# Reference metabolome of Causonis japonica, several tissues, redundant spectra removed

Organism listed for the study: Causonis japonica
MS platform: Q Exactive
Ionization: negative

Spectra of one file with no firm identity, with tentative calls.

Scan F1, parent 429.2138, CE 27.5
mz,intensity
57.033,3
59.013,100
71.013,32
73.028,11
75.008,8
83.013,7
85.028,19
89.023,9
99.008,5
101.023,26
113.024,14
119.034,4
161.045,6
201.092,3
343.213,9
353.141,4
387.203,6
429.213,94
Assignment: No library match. Tentative formulas, best first: C22H29N4O5-, score 0.14.

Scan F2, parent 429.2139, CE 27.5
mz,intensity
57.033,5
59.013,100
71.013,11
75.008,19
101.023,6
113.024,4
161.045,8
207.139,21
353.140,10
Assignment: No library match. Tentative formulas, best first: C22H29N4O5-, score 0.22.

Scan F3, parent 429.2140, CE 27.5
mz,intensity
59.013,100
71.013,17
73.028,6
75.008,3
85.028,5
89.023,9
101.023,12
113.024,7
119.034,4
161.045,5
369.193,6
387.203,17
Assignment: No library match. Tentative formulas, best first: C22H29N4O5-, score 0.35. Neutral losses: C2H2O to 387.203.
